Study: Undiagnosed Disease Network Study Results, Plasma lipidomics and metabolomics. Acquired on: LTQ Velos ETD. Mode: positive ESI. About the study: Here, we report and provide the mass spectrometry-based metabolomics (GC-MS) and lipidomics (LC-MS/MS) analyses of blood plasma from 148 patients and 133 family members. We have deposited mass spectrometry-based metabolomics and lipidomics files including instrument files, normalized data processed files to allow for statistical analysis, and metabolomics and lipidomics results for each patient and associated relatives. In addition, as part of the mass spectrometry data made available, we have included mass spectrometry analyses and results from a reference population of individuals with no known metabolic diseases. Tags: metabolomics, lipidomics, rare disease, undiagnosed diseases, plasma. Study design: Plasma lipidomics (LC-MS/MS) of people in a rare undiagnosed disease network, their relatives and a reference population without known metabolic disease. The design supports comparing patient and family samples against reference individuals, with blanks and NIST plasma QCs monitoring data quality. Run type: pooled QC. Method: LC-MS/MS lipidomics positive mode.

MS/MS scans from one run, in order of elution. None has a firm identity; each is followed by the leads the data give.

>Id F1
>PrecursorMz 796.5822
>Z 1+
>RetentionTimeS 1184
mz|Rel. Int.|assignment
753.4908|31|
737.5287|4|
736.5184|9|
735.5568|1|
673.6166|4|
655.4949|10|C37H70NO6P+•
510.3073|2|
412.1805|2|
185.0737|2|
184.0387|100|C11H6NO2+
//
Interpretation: C45H83NO8P+; most likely C45H82NO8P as [M+H]+. No structure assigned. Likely class: Glycerophospholipids. A better scan would help confirm this.

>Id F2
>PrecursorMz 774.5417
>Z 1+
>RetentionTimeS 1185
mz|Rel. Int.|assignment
756.5566|15|
650.5109|2|
649.5279|2|
633.5135|3|
508.3472|1|
390.2648|100|C23H36NO4+
385.2610|30|C24H35NO3+•
292.2869|2|
185.0780|2|
184.0405|10|
//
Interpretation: Ion formula probably C45H77NO7P+.

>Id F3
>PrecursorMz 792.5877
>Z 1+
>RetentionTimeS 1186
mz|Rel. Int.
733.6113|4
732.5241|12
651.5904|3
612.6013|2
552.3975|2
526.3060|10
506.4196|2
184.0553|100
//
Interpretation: Ion formula probably C46H83NO7P+. A better scan would help confirm this. Some main peaks are unassigned, so the spectrum may be mixed.

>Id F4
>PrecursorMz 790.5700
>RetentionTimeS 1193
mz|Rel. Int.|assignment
790.5708|18|C44H82NNaO7P+ (precursor)
732.5012|3|
731.4982|100|C41H73NaO7P+ loss of C3H9N
607.5055|35|
585.5237|15|C39H69O3+
146.9816|13|C2H5NaO4P+
//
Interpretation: C44H82NNaO7P+; most likely C44H82NO7P as [M+Na]+. No structure assigned. Likely class: Glycerophospholipids.

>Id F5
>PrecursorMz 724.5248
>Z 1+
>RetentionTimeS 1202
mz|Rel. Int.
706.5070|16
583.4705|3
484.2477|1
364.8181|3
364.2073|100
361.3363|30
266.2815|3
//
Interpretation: Ion formula probably C41H75NO7P+. A better scan would help confirm this.

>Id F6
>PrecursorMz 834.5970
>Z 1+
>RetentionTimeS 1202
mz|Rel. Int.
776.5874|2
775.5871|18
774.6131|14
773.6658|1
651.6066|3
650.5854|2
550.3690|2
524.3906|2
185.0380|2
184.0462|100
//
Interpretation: Ion formula probably C48H85NO8P+. A better scan would help confirm this.

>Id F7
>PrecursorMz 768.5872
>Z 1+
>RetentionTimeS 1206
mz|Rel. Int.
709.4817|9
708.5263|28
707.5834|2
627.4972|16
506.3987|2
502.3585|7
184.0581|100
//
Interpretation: Ion formula probably C44H83NO7P+.

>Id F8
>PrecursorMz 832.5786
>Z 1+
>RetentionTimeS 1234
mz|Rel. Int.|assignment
832.5807|5|C46H84NNaO8P+ (precursor)
773.5078|16|C43H75NaO8P+ loss of C3H9N
649.5159|100|
627.5338|17|
506.3583|1|
489.2368|5|C25H39NaO6P+
341.3039|7|C21H41O3+
203.1794|2|
146.9814|41|C2H5NaO4P+
//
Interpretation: A weak lead: PC 38:4, C46H84NO8P, [M+Na]+.

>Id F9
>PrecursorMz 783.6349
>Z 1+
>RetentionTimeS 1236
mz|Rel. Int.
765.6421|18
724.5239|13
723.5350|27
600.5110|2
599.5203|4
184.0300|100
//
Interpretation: Probably SM 40:3;O2, C45H87N2O6P, as [M+H]+. A better scan would help confirm this.

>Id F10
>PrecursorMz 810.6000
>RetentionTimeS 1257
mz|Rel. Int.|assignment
792.7026|2|
791.7156|3|
751.5311|29|
750.5796|100|C44H81NO6P+ loss of C2H4O2
749.6979|11|
627.5640|5|
626.5454|16|
625.5273|3|
185.1722|1|
184.0828|32|
//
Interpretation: C46H85NO8P+; most likely C46H84NO8P as [M+H]+. No structure assigned. A better scan would help confirm this.

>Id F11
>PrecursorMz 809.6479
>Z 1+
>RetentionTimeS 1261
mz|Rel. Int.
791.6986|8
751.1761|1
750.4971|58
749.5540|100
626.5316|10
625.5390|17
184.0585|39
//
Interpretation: Ion formula probably C47H90N2O6P+. A better scan would help confirm this. Some main peaks are unassigned, so the spectrum may be mixed.

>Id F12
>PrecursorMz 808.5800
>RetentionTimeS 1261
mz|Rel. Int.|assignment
808.5818|38|C44H84NNaO8P+ (precursor)
749.5078|61|C41H75NaO8P+ loss of C3H9N
625.5156|100|
603.5340|30|C39H71O4+
524.3079|1|
465.2360|3|
184.0731|9|
146.9816|54|C2H5NaO4P+
//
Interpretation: Ion formula probably C44H84NNaO8P+. Likely class: Glycerophospholipids.

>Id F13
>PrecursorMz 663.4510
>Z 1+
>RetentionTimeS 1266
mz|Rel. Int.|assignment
608.4135|100|
607.5248|29|
552.3738|14|C35H53O3P+•
551.4130|6|
//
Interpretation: Likely Tris(2,4-di-tert-butylphenyl)phosphate, CC(C)(C)c1ccc(OP(=O)(Oc2ccc(C(C)(C)C)cc2C(C)(C)C)Oc2ccc(C(C)(C)C)cc2C(C)(C)C)c(C(C)(C)C)c1 (C42H63O4P, [M+H]+). Likely class: Organic phosphoric acids and derivatives. A better scan would help confirm this.
Chance of each structure for C42H63O4P [M+H]+: 0.78 Tris(2,4-di-tert-butylphenyl)phosphate, CC(C)(C)c1ccc(OP(=O)(Oc2ccc(C(C)(C)C)cc2C(C)(C)C)Oc2ccc(C(C)(C)C)cc2C(C)(C)C)c(C(C)(C)C)c1; 0.22 something else

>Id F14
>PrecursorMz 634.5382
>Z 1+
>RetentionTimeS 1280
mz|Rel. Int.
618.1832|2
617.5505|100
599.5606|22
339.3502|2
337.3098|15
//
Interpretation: Ion formula probably C39H72NO5+. Some main peaks are unassigned, so the spectrum may be mixed.

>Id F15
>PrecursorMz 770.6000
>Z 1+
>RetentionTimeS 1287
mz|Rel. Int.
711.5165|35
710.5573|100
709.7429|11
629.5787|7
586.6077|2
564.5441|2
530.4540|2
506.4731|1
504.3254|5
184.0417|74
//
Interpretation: Ion formula probably C44H85NO7P+. A better scan would help confirm this.
